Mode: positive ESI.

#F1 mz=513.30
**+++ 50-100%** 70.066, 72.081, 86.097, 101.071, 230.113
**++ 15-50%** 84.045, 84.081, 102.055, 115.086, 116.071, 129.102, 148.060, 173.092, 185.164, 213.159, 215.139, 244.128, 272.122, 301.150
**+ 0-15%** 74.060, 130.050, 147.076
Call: Fragments with one fitting formula: 173.092 C7H13N2O3+, 147.076 C5H11N2O3+, 130.050 C5H8NO3+, 116.071 C5H10NO2+, 115.086 C5H11N2O+, 102.055 C4H8NO2+, 101.071 C4H9N2O+, 86.097 C5H12N+, 84.081 C5H10N+, 84.045 C4H6NO+, 74.060 C3H8NO+, 72.081 C4H10N+, 70.066 C4H8N+. Retention 8.2 min.

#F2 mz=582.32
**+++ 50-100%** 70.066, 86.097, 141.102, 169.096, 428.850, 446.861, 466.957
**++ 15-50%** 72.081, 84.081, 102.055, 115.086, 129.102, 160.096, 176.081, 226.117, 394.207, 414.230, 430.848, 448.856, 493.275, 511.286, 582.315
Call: Fragments with one fitting formula: 129.102 C6H13N2O+, 115.086 C5H11N2O+, 102.055 C4H8NO2+, 86.097 C5H12N+, 84.081 C5H10N+, 72.081 C4H10N+, 70.066 C4H8N+. Retention 8.2 min.

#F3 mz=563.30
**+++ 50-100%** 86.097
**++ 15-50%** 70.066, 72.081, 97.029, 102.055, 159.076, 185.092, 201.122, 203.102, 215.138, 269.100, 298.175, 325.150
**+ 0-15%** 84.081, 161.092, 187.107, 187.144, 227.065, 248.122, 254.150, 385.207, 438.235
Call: Fragments with one fitting formula: 161.092 C6H13N2O3+, 159.076 C6H11N2O3+, 102.055 C4H8NO2+, 97.029 C5H5O2+, 86.097 C5H12N+, 84.081 C5H10N+, 72.081 C4H10N+, 70.066 C4H8N+. Retention 8.2 min.

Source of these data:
Sample origin: Nostoc punctiforme
Acquired on: Q Exactive
Preparation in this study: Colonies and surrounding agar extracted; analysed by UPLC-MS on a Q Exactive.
Extract: agar surrounding colonies
Genotype: pks2 knockout
Strain: ATCC 29133 (PCC 73102)
Title: Nostoc punctiforme ATCC 29133
Accession: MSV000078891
